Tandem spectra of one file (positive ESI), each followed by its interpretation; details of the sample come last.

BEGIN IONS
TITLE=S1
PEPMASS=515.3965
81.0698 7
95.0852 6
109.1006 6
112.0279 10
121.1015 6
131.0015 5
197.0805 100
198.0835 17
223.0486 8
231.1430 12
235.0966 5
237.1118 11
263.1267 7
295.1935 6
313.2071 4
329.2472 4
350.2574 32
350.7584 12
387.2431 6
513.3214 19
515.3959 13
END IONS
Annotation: Small ions: 121.1015 C9H13+, 109.1006 C8H13+, 95.0852 C7H11+, 81.0698 C6H9+. No confident formula. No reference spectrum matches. tR 863 s.

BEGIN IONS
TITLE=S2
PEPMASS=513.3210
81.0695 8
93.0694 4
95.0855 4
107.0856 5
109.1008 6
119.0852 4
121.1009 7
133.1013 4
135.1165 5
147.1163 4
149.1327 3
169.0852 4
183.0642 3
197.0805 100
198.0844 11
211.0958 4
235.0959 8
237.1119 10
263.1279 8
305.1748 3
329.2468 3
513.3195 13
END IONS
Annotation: Ranked ion formulas (unconfirmed): C31H45O6+ (94% of fragment height). Under C31H45O6+: fragment formulas: 263.1279 C15H19O4+, 237.1119 C13H17O4+, 235.0959 C13H15O4+, 197.0805 C10H13O4+, 169.0852 C9H13O3+, 135.1165 C10H15+, 121.1009 C9H13+, 119.0852 C9H11+, 109.1008 C8H13+, 107.0856 C8H11+, 95.0855 C7H11+, 93.0694 C7H9+, 81.0695 C6H9+. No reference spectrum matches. tR 865 s.

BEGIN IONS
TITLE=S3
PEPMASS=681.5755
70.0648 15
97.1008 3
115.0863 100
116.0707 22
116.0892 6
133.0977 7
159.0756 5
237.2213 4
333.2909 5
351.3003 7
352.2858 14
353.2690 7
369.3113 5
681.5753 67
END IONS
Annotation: [M+H]+ of C40H76N2O6; a weak lead is CCCCCCCCCCCCCC(CC(=O)NC(CCCN)C(=O)O)OC(=O)CC(O)CCCCCCCC1CC1CCCCCC or something close to it. tR 872 s.
Possible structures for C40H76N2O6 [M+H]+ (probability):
- CCCCCCCCCCCCCC(CC(=O)NC(CCCN)C(=O)O)OC(=O)C(O)CCCCCCCCC1CC1CCCCCC: 0.30
- CCCCCCCCCCCCCC(CC(=O)NC(CCCN)C(=O)O)OC(=O)CC(O)CCCCCCCC1CC1CCCCCC: 0.30
- something else: 0.40
Fragment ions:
- 681.5753 C40H77N2O6+ (precursor)
- 369.3113 C21H41N2O3+
- 353.2690 C21H37O4+
- 352.2858 C24H36N2+•
- 351.3003 C21H39N2O2+
- 237.2213 C16H29O+
- 159.0756 C6H11N2O3+
- 133.0977 C5H13N2O2+
- 116.0707 C5H10NO2+
- 115.0863 C5H11N2O+
- 70.0648 C4H8N+

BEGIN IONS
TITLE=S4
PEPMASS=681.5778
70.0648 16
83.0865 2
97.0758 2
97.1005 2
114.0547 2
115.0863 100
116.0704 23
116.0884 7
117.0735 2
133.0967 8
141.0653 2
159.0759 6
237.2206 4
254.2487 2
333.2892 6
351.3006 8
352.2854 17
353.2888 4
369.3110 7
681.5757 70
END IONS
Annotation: [M+H]+ of C40H76N2O6; a weak lead is CCCCCCCCCCCCCC(CC(=O)NC(CCCN)C(=O)O)OC(=O)CC(O)CCCCCCCC1CC1CCCCCC or something close to it. Likely class: Carboxylic acids and derivatives. tR 903 s.
Possible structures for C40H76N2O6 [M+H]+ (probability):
- CCCCCCCCCCCCCC(CC(=O)NC(CCCN)C(=O)O)OC(=O)C(O)CCCCCCCCC1CC1CCCCCC: 0.30
- CCCCCCCCCCCCCC(CC(=O)NC(CCCN)C(=O)O)OC(=O)CC(O)CCCCCCCC1CC1CCCCCC: 0.30
- something else: 0.40
Fragment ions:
- 681.5757 C40H77N2O6+ (precursor)
- 369.3110 C21H41N2O3+
- 352.2854 C21H38NO3+
- 351.3006 C21H39N2O2+
- 333.2892 C21H37N2O+
- 237.2206 C16H29O+
- 159.0759 C6H11N2O3+
- 133.0967 C5H13N2O2+
- 116.0704 C5H10NO2+
- 115.0863 C5H11N2O+
- 70.0648 C4H8N+

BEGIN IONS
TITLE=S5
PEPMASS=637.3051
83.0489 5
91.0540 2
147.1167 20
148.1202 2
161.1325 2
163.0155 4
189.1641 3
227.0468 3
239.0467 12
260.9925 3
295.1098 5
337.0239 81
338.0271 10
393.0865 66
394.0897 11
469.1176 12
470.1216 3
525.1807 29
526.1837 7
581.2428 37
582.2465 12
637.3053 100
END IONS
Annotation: Ion formula probably C33H51O8P2+. tR 918 s.
Possible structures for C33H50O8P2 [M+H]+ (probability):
- CC(C)(C)c1ccc(OP2(=O)OCC3(CO2)COP(=O)(Oc2ccc(C(C)(C)C)cc2C(C)(C)C)OC3)c(C(C)(C)C)c1: 0.47
- something else: 0.53
Fragment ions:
- 637.3053 C33H51O8P2+ (precursor)
- 581.2428 C29H43O8P2+ (loss of C4H8)
- 525.1807 C25H35O8P2+ (loss of C8H16)
- 469.1176 C21H27O8P2+ (loss of C12H24)
- 393.0865 C15H23O8P2+
- 337.0239 C11H15O8P2+
- 295.1098 C15H20O4P+
- 239.0467 C11H12O4P+
- 163.0155 C5H8O4P+
- 147.1167 C11H15+
- 83.0489 C5H7O+

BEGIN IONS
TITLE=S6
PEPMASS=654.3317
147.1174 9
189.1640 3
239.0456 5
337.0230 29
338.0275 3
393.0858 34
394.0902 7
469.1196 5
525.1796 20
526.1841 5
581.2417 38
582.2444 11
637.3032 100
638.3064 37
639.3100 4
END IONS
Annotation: Tentatively CC(C)(C)c1ccc(OP2(=O)OCC3(CO2)COP(=O)(Oc2ccc(C(C)(C)C)cc2C(C)(C)C)OC3)c(C(C)(C)C)c1 (C33H50O8P2, [M+NH4]+). A better scan would help confirm this. tR 922 s.
Possible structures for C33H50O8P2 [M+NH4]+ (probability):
- CC(C)(C)c1ccc(OP2(=O)OCC3(CO2)COP(=O)(Oc2ccc(C(C)(C)C)cc2C(C)(C)C)OC3)c(C(C)(C)C)c1: 0.57
- something else: 0.43
Fragment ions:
- 637.3032 C33H51O8P2+ (loss of NH3)
- 581.2417 C29H43O8P2+ (loss of C4H11N)
- 525.1796 C25H35O8P2+ (loss of C8H19N)
- 393.0858 C15H23O8P2+
- 337.0230 C11H15O8P2+
- 239.0456 C11H12O4P+
- 147.1174 C11H15+

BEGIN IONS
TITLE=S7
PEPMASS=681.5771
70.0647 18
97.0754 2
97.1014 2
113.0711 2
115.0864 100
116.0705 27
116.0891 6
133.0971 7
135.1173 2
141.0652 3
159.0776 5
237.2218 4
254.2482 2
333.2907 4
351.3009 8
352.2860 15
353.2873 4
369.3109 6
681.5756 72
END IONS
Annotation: [M+H]+ of C40H76N2O6; a weak lead is CCCCCCCCCCCCCC(CC(=O)NC(CCCN)C(=O)O)OC(=O)CC(O)CCCCCCCC1CC1CCCCCC or something close to it. Likely class: Carboxylic acids and derivatives. tR 939 s.
Possible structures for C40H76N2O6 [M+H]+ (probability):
- CCCCCCCCCCCCCC(CC(=O)NC(CCCN)C(=O)O)OC(=O)C(O)CCCCCCCCC1CC1CCCCCC: 0.30
- CCCCCCCCCCCCCC(CC(=O)NC(CCCN)C(=O)O)OC(=O)CC(O)CCCCCCCC1CC1CCCCCC: 0.30
- something else: 0.40
Fragment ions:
- 681.5756 C40H77N2O6+ (precursor)
- 369.3109 C21H41N2O3+
- 352.2860 C24H36N2+•
- 351.3009 C21H39N2O2+
- 333.2907 C21H37N2O+
- 237.2218 C16H29O+
- 133.0971 C5H13N2O2+
- 116.0705 C5H10NO2+
- 115.0864 C5H11N2O+
- 70.0647 C4H8N+

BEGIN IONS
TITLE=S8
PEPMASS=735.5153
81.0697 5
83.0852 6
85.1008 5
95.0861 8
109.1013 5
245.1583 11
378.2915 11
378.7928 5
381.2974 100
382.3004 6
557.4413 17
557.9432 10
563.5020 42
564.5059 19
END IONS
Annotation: Ion formula probably C39H76O10P+. tR 956 s.

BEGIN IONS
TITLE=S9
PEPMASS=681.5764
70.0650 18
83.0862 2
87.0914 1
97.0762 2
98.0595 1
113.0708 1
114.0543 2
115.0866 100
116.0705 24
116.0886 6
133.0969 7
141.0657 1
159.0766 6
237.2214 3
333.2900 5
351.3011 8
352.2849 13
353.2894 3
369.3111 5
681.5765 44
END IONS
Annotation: [M+H]+ of C40H76N2O6; a weak lead is CCCCCCCCCCCCCC(CC(=O)NC(CCCN)C(=O)O)OC(=O)CC(O)CCCCCCCC1CC1CCCCCC or something close to it. Likely class: Carboxylic acids and derivatives. tR 967 s.
Possible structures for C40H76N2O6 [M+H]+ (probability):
- CCCCCCCCCCCCCC(CC(=O)NC(CCCN)C(=O)O)OC(=O)C(O)CCCCCCCCC1CC1CCCCCC: 0.30
- CCCCCCCCCCCCCC(CC(=O)NC(CCCN)C(=O)O)OC(=O)CC(O)CCCCCCCC1CC1CCCCCC: 0.30
- something else: 0.40
Fragment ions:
- 681.5765 C40H77N2O6+ (precursor)
- 369.3111 C21H41N2O3+
- 352.2849 C21H38NO3+
- 351.3011 C21H39N2O2+
- 333.2900 C21H37N2O+
- 159.0766 C6H11N2O3+
- 133.0969 C5H13N2O2+
- 116.0705 C5H10NO2+
- 115.0866 C5H11N2O+
- 70.0650 C4H8N+

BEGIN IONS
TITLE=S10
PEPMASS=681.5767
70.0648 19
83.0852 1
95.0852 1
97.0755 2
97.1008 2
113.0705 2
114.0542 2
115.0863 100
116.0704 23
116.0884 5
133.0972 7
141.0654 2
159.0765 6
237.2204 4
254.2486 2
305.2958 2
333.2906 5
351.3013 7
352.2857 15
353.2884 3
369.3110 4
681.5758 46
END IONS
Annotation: [M+H]+ of C40H76N2O6; a weak lead is CCCCCCCCCCCCCC(CC(=O)NC(CCCN)C(=O)O)OC(=O)CC(O)CCCCCCCC1CC1CCCCCC or something close to it. tR 1012 s.
Possible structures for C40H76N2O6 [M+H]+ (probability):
- CCCCCCCCCCCCCC(CC(=O)NC(CCCN)C(=O)O)OC(=O)C(O)CCCCCCCCC1CC1CCCCCC: 0.30
- CCCCCCCCCCCCCC(CC(=O)NC(CCCN)C(=O)O)OC(=O)CC(O)CCCCCCCC1CC1CCCCCC: 0.30
- something else: 0.40
Fragment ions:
- 681.5758 C40H77N2O6+ (precursor)
- 369.3110 C21H41N2O3+
- 352.2857 C24H36N2+•
- 351.3013 C21H39N2O2+
- 333.2906 C21H37N2O+
- 159.0765 C6H11N2O3+
- 133.0972 C5H13N2O2+
- 116.0704 C5H10NO2+
- 115.0863 C5H11N2O+
- 70.0648 C4H8N+

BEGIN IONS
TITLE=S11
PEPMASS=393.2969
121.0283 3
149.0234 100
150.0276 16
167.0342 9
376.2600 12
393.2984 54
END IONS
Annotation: Ion C22H42NaO4+, likely [M+Na]+ of C22H42O4; structure open. tR 1046 s.

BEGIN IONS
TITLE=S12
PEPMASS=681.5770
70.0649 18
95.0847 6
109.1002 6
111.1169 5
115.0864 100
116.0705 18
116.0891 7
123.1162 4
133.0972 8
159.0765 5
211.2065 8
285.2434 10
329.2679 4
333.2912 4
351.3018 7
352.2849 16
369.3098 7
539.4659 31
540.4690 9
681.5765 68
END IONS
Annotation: [M+H]+ of C40H76N2O6; a weak lead is CCCCCCCCCCCCCC(CC(=O)NC(CCCN)C(=O)O)OC(=O)CC(O)CCCCCCCC1CC1CCCCCC or something close to it. Likely class: Carboxylic acids and derivatives. tR 1073 s.
Possible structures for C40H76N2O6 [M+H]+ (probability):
- CCCCCCCCCCCCCC(CC(=O)NC(CCCN)C(=O)O)OC(=O)C(O)CCCCCCCCC1CC1CCCCCC: 0.30
- CCCCCCCCCCCCCC(CC(=O)NC(CCCN)C(=O)O)OC(=O)CC(O)CCCCCCCC1CC1CCCCCC: 0.30
- something else: 0.40
Fragment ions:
- 681.5765 C40H77N2O6+ (precursor)
- 539.4659 C33H63O5+ (loss of C7H14N2O)
- 369.3098 C21H41N2O3+
- 352.2849 C21H38NO3+
- 159.0765 C6H11N2O3+
- 133.0972 C5H13N2O2+
- 116.0705 C5H10NO2+
- 115.0864 C5H11N2O+
- 111.1169 C8H15+
- 109.1002 C8H13+
- 95.0847 C7H11+
- 70.0649 C4H8N+

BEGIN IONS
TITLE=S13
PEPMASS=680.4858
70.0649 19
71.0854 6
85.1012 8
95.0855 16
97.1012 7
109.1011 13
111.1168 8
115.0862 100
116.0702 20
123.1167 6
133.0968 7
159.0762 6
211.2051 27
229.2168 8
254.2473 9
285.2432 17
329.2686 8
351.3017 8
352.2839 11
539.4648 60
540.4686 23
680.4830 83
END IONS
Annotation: The ion is C35H71NO9P+. Likely class: Glycerophospholipids. A better scan would help confirm this. tR 1076 s.
Fragment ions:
- 680.4830 C35H71NO9P+ (precursor)
- 539.4648 C33H63O5+ (loss of C2H8NO4P)
- 352.2839 C21H38NO3+
- 351.3017 C19H44O3P+
- 329.2686 C19H37O4+
- 254.2473 C16H32NO+
- 229.2168 C14H29O2+
- 211.2051 C14H27O+
- 123.1167 C9H15+
- 116.0702 C5H10NO2+
- 111.1168 C8H15+
- 109.1011 C8H13+
- 97.1012 C7H13+
- 95.0855 C7H11+
- 85.1012 C6H13+
- 71.0854 C5H11+
- 70.0649 C4H8N+

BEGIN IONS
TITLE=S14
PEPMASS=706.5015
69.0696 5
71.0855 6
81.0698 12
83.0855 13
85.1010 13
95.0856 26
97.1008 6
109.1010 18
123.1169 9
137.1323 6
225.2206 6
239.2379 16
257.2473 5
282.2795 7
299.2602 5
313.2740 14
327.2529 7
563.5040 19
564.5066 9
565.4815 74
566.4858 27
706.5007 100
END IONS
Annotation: [M+H]+ of C37H72NO9P; a weak lead is CCCCCCCCCCCCCCCC(=O)NCCOP(=O)(O)OCC(COC(=O)CCCCC)OC(=O)CCCCCCCCC or something close to it. Likely class: Glycerophospholipids. tR 1109 s.
Fragment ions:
- 706.5007 C37H73NO9P+ (precursor)
- 565.4815 C35H65O5+ (loss of C2H8NO4P)
- 563.5040 C36H67O4+ (loss of CH6NO5P)
- 327.2529 C19H35O4+
- 313.2740 C19H37O3+
- 282.2795 C18H36NO+
- 257.2473 C16H33O2+
- 225.2206 C15H29O+
- 137.1323 C10H17+
- 123.1169 C9H15+
- 109.1010 C8H13+
- 97.1008 C7H13+
- 95.0856 C7H11+
- 85.1010 C6H13+
- 83.0855 C6H11+
- 81.0698 C6H9+
- 71.0855 C5H11+
- 69.0696 C5H9+

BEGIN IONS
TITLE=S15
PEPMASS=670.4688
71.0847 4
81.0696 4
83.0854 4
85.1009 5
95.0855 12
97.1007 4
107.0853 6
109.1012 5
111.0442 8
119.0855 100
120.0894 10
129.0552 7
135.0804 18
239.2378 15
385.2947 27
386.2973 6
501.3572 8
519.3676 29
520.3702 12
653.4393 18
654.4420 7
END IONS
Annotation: Ion formula probably C40H64NO7+. tR 1125 s.
Possible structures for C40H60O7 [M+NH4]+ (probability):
- CCCCCCCCCCCCCCCC(=O)OCC(O)C1OC(c2ccc(C)c(C)c2)OC2COC(c3ccc(C)c(C)c3)OC21 (in silico): 0.11
- CCCCCCCCCCCCCCCC(=O)OC(CO)C1OC(c2ccc(C)c(C)c2)OC2COC(c3ccc(C)c(C)c3)OC21 (in silico): 0.03
- something else: 0.86
Fragment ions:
- 653.4393 C40H61O7+ (loss of NH3)
- 519.3676 C31H51O6+ (loss of C9H13NO)
- 501.3572 C31H49O5+ (loss of C9H15NO2)
- 385.2947 C22H41O5+
- 135.0804 C9H11O+
- 129.0552 C6H9O3+
- 119.0855 C9H11+
- 111.0442 C6H7O2+
- 109.1012 C8H13+
- 107.0853 C8H11+
- 97.1007 C7H13+
- 95.0855 C7H11+
- 85.1009 C6H13+
- 83.0854 C6H11+
- 81.0696 C6H9+

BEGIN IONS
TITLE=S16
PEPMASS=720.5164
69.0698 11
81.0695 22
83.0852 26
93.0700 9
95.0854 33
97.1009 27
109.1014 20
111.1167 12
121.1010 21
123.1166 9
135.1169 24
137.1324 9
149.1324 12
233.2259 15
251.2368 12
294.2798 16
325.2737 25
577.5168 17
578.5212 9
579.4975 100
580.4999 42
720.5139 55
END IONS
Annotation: A weak lead: PE 33:1;O, C38H74NO9P, [M+H]+. tR 1127 s.
Fragment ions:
- 720.5139 C38H75NO9P+ (precursor)
- 579.4975 C36H67O5+ (loss of C2H8NO4P)
- 577.5168 C37H69O4+ (loss of CH6NO5P)
- 325.2737 C20H37O3+
- 294.2798 C19H36NO+
- 251.2368 C17H31O+
- 233.2259 C17H29+
- 149.1324 C11H17+
- 137.1324 C10H17+
- 135.1169 C10H15+
- 123.1166 C9H15+
- 121.1010 C9H13+
- 111.1167 C8H15+
- 109.1014 C8H13+
- 97.1009 C7H13+
- 95.0854 C7H11+
- 93.0700 C7H9+
- 83.0852 C6H11+
- 81.0695 C6H9+
- 69.0698 C5H9+

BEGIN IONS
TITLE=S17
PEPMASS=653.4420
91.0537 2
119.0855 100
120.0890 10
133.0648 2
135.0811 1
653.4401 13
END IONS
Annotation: Ion formula probably C40H61O7+. This ion alone may not settle the call. tR 1137 s.
Fragment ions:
- 653.4401 C40H61O7+ (precursor)
- 119.0855 C9H11+

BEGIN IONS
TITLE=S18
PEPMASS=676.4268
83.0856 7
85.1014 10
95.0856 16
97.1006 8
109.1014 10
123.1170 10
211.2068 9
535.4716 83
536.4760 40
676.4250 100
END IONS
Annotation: Small ions: 123.1170 C9H15+, 109.1014 C8H13+, 97.1006 C7H13+, 95.0856 C7H11+, 85.1014 C6H13+, 83.0856 C6H11+. No confident formula. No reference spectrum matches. tR 1140 s.

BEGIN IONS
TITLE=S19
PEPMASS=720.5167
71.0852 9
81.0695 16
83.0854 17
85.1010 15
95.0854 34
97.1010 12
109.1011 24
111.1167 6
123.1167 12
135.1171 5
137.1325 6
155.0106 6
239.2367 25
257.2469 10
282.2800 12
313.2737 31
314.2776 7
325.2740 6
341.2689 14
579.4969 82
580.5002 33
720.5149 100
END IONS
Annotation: Ion formula probably C38H75NO9P+. tR 1166 s.
Fragment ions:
- 720.5149 C38H75NO9P+ (precursor)
- 579.4969 C36H67O5+ (loss of C2H8NO4P)
- 341.2689 C20H37O4+
- 325.2740 C20H37O3+
- 313.2737 C19H37O3+
- 257.2469 C16H33O2+
- 239.2367 C16H31O+
- 155.0106 C3H8O5P+
- 137.1325 C10H17+
- 135.1171 C10H15+
- 123.1167 C9H15+
- 111.1167 C8H15+
- 109.1011 C8H13+
- 97.1010 C7H13+
- 95.0854 C7H11+
- 85.1010 C6H13+
- 83.0854 C6H11+
- 81.0695 C6H9+
- 71.0852 C5H11+

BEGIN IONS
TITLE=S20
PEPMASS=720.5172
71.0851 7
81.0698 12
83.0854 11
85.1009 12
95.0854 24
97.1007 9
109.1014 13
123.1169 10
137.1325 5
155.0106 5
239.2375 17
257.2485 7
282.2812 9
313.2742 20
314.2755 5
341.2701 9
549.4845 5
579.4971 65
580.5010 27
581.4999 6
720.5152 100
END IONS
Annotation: Ion formula probably C38H75NO9P+. tR 1227 s.
Fragment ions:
- 720.5152 C38H75NO9P+ (precursor)
- 579.4971 C36H67O5+ (loss of C2H8NO4P)
- 341.2701 C23H35NO+•
- 313.2742 C19H37O3+
- 239.2375 C16H31O+
- 155.0106 C3H8O5P+
- 137.1325 C10H17+
- 123.1169 C9H15+
- 109.1014 C8H13+
- 97.1007 C7H13+
- 95.0854 C7H11+
- 85.1009 C6H13+
- 83.0854 C6H11+
- 81.0698 C6H9+
- 71.0851 C5H11+

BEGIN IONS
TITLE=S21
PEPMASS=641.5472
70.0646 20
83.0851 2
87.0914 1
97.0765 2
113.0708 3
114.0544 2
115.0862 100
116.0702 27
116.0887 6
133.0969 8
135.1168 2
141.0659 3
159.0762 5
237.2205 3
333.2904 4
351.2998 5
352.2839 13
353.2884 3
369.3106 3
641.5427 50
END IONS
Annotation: Ion C37H73N2O6+, likely [M+H]+ of C37H72N2O6; structure open. Likely class: Carboxylic acids and derivatives. tR 1322 s.
Fragment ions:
- 641.5427 C37H73N2O6+ (precursor)
- 352.2839 C21H38NO3+
- 351.2998 C21H39N2O2+
- 159.0762 C6H11N2O3+
- 133.0969 C5H13N2O2+
- 116.0702 C5H10NO2+
- 115.0862 C5H11N2O+
- 70.0646 C4H8N+

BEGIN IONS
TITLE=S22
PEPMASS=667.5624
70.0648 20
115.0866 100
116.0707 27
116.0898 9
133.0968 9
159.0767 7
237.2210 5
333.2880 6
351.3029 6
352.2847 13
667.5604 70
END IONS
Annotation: Ion formula probably C39H75N2O6+. Likely class: Carboxylic acids and derivatives. tR 1338 s.
Fragment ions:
- 667.5604 C39H75N2O6+ (precursor)
- 352.2847 C21H38NO3+
- 351.3029 C26H39+
- 237.2210 C16H29O+
- 159.0767 C6H11N2O3+
- 133.0968 C5H13N2O2+
- 116.0707 C5H10NO2+
- 115.0866 C5H11N2O+
- 70.0648 C4H8N+

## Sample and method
Organism: Burkholderia
MS platform: impact
Preparation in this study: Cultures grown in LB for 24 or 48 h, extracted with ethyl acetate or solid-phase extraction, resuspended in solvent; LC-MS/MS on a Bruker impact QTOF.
Extract: ethyl acetate
Medium: LB
Time: 48 h
Project: Burkholderia trimethoprim LB
